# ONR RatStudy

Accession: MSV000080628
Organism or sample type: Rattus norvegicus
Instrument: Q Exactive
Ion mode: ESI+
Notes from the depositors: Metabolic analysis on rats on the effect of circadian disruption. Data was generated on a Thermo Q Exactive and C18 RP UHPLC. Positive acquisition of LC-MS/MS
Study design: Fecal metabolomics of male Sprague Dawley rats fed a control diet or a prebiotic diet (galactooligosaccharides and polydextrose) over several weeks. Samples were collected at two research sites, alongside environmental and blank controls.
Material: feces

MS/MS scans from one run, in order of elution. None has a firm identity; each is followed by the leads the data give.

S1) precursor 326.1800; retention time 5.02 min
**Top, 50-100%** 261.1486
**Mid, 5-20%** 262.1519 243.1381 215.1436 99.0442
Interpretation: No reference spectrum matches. Candidate ion formulas, none certain: C17H28NO3S+ (79% of fragment height).

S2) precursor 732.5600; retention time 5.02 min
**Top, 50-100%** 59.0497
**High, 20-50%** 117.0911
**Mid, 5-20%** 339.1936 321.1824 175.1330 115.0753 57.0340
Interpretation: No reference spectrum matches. No formula scored well. Low-mass fragments fit 59.0497 C3H7O+, 57.0340 C3H5O+.

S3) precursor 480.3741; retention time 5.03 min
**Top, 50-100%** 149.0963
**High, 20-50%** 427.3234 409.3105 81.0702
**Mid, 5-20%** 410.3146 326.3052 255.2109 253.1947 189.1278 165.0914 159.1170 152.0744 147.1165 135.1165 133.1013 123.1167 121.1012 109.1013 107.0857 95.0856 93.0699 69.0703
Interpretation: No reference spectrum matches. No formula scored well. Low-mass fragments fit 159.1170 C12H15+, 149.0963 C10H13O+, 147.1165 C11H15+, 135.1165 C10H15+, 133.1013 C10H13+, 123.1167 C9H15+, 121.1012 C9H13+, 109.1013 C8H13+, 107.0857 C8H11+, 95.0856 C7H11+, 93.0699 C7H9+, 81.0702 C6H9+, 69.0703 C5H9+.

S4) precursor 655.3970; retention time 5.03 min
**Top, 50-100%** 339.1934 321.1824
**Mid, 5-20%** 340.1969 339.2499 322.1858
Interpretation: Tentative composition C40H56NaO6+. (p = 0.75).
Peak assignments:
321.1824 C20H26NaO2+
339.1934 C20H28NaO3+
339.2499 C18H36NaO4+

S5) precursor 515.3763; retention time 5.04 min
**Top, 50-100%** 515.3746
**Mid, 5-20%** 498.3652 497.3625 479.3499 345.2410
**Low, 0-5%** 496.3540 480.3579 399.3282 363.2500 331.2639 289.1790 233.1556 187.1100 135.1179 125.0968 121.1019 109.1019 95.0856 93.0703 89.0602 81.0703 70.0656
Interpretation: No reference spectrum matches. No formula scored well. Low-mass fragments fit 125.0968 C8H13O+, 121.1019 C9H13+, 109.1019 C8H13+, 95.0856 C7H11+, 93.0703 C7H9+, 89.0602 C4H9O2+, 81.0703 C6H9+, 70.0656 C4H8N+. Often a marker: 70.0656 (proline immonium); isomers are possible.

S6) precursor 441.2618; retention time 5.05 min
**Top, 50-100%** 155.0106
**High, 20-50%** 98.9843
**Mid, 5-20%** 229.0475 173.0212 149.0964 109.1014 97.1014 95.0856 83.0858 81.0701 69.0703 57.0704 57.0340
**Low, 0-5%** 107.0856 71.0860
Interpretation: Tentatively the lipid LPG O-14:1 (C20H41O8P, [M+H]+). (p = 0.62).
Peak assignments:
57.0340 C3H5O+
57.0704 C4H9+
69.0703 C5H9+
71.0860 C5H11+
81.0701 C6H9+
83.0858 C6H11+
95.0856 C7H11+
97.1014 C7H13+
98.9843 H4O4P+
107.0856 C8H11+
109.1014 C8H13+
149.0964 C10H13O+
155.0106 C3H8O5P+
173.0212 C3H10O6P+
229.0475 C6H14O7P+

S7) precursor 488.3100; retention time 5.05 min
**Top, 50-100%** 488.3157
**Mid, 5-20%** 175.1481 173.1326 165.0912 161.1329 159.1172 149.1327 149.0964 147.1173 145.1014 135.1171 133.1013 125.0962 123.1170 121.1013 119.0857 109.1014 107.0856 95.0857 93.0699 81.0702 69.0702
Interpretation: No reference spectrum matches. No formula scored well. Low-mass fragments fit 173.1326 C13H17+, 161.1329 C12H17+, 159.1172 C12H15+, 149.1327 C11H17+, 149.0964 C10H13O+, 147.1173 C11H15+, 145.1014 C11H13+, 135.1171 C10H15+, 133.1013 C10H13+, 123.1170 C9H15+, 121.1013 C9H13+, 119.0857 C9H11+, 109.1014 C8H13+, 107.0856 C8H11+, 95.0857 C7H11+, 93.0699 C7H9+, 81.0702 C6H9+, 69.0702 C5H9+.

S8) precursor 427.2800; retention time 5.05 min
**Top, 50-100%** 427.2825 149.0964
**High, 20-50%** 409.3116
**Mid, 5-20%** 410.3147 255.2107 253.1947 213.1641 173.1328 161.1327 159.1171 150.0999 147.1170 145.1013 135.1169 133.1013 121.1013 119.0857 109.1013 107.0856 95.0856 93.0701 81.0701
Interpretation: C25H40NaO4+; most likely C25H40O4 as [M+Na]+. No structure assigned. (p = 0.71).
Peak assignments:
81.0701 C6H9+
93.0701 C7H9+
95.0856 C7H11+
107.0856 C8H11+
109.1013 C8H13+
119.0857 C9H11+
121.1013 C9H13+
133.1013 C10H13+
135.1169 C10H15+
145.1013 C11H13+
147.1170 C11H15+
149.0964 C10H13O+
159.1171 C12H15+
161.1327 C12H17+
173.1328 C13H17+
213.1641 C16H21+
253.1947 C19H25+ loss of C6H15NaO4
255.2107 C19H27+ loss of C6H13NaO4
427.2825 C25H40NaO4+ (precursor)

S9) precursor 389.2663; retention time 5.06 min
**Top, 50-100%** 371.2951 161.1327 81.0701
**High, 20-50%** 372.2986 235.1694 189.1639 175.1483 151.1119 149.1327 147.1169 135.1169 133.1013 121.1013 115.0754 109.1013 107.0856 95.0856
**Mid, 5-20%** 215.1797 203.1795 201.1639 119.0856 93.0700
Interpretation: The ion is C24H37O4+. A better scan would help confirm this. (p = 0.91).
Peak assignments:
81.0701 C6H9+
93.0700 C7H9+
95.0856 C7H11+
107.0856 C8H11+
109.1013 C8H13+
115.0754 C6H11O2+
119.0856 C9H11+
121.1013 C9H13+
133.1013 C10H13+
135.1169 C10H15+
147.1169 C11H15+
149.1327 C11H17+
151.1119 C10H15O+
161.1327 C12H17+
175.1483 C13H19+
189.1639 C14H21+
201.1639 C15H21+ loss of C9H16O4
203.1795 C15H23+ loss of C9H14O4
215.1797 C16H23+ loss of C8H14O4
235.1694 C15H23O2+ loss of C9H14O2

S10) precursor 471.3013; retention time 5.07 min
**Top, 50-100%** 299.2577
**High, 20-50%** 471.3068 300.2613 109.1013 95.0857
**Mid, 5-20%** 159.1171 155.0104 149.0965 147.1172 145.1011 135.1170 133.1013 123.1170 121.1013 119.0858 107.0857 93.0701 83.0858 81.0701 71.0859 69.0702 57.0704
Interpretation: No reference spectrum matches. No formula scored well. Low-mass fragments fit 159.1171 C12H15+, 149.0965 C10H13O+, 147.1172 C11H15+, 145.1011 C11H13+, 135.1170 C10H15+, 133.1013 C10H13+, 123.1170 C9H15+, 121.1013 C9H13+, 119.0858 C9H11+, 109.1013 C8H13+, 107.0857 C8H11+, 95.0857 C7H11+, 93.0701 C7H9+, 83.0858 C6H11+, 81.0701 C6H9+, 71.0859 C5H11+, 69.0702 C5H9+, 57.0704 C4H9+.

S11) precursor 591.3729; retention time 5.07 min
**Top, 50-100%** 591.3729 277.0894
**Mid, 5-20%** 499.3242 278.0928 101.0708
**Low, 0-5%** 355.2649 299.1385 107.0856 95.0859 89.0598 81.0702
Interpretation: C28H56NaO11+; most likely C28H56O11 as [M+Na]+. No structure assigned. This ion alone may not settle the call. (p = 0.72).
Peak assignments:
81.0702 C6H9+
89.0598 C4H9O2+
95.0859 C7H11+
107.0856 C8H11+
277.0894 C9H18NaO8+
499.3242 C25H48NaO8+ loss of C3H8O3
591.3729 C28H56NaO11+ (precursor)

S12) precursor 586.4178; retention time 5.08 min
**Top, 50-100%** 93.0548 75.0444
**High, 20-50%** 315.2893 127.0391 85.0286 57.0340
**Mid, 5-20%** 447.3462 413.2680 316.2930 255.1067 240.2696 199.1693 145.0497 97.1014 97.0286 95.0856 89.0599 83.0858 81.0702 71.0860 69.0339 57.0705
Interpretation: C28H60NO11+; most likely C28H56O11 as [M+NH4]+. No structure assigned. (p = 0.78).
Peak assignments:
57.0340 C3H5O+
57.0705 C4H9+
69.0339 C4H5O+
71.0860 C5H11+
75.0444 C3H7O2+
81.0702 C6H9+
83.0858 C6H11+
85.0286 C4H5O2+
89.0599 C4H9O2+
93.0548 C3H9O3+
95.0856 C7H11+
97.0286 C5H5O2+
97.1014 C7H13+
127.0391 C6H7O3+
145.0497 C6H9O4+
199.1693 C12H23O2+
240.2696 C16H34N+
255.1067 C9H19O8+
315.2893 C19H39O3+

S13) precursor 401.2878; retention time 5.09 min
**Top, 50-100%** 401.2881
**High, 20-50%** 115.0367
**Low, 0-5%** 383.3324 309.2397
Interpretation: C20H42NaO6+; most likely C20H42O6 as [M+Na]+. No structure assigned. (p = 0.83).
Peak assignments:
115.0367 C3H8NaO3+
309.2397 C17H34NaO3+ loss of C3H8O3
401.2881 C20H42NaO6+ (precursor)

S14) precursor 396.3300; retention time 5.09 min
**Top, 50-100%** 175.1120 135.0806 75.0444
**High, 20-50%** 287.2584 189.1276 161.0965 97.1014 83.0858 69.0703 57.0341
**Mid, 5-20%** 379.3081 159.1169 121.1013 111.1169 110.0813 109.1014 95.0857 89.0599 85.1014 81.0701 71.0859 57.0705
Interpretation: Tentative composition C20H46NO6+. A better scan would help confirm this. (p = 0.76).
Candidates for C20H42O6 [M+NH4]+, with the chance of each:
2-[2-[2-[2-(2-decoxyethoxy)ethoxy]ethoxy]ethoxy]ethanol, CCCCCCCCCCOCCOCCOCCOCCOCCO: 0.11
CCCCCCC(C)CCOCCOCCOCCOCCOCCO: 0.03
not listed: 0.86
Peak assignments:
57.0341 C3H5O+
57.0705 C4H9+
69.0703 C5H9+
71.0859 C5H11+
75.0444 C3H7O2+
81.0701 C6H9+
83.0858 C6H11+
85.1014 C6H13+
89.0599 C4H9O2+
95.0857 C7H11+
97.1014 C7H13+
109.1014 C8H13+
111.1169 C8H15+
121.1013 C9H13+
135.0806 C9H11O+
159.1169 C12H15+
161.0965 C11H13O+
175.1120 C12H15O+
189.1276 C13H17O+
287.2584 C17H35O3+ loss of C3H11NO3

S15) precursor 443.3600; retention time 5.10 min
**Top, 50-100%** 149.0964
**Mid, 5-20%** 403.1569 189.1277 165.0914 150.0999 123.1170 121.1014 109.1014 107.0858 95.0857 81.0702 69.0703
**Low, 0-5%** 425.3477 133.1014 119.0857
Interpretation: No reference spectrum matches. Candidate ion formulas, none certain: C23H47N4O4+ (96% of fragment height). If right, neutral C23H46N4O4, [M+H]+. Assuming C23H47N4O4+: fragment formulas: 425.3477 C23H45N4O3+, 189.1277 C13H17O+, 165.0914 C10H13O2+, 149.0964 C10H13O+, 133.1014 C10H13+, 123.1170 C9H15+, 121.1014 C9H13+, 119.0857 C9H11+, 109.1014 C8H13+, 107.0858 C8H11+, 95.0857 C7H11+, 81.0702 C6H9+, 69.0703 C5H9+.
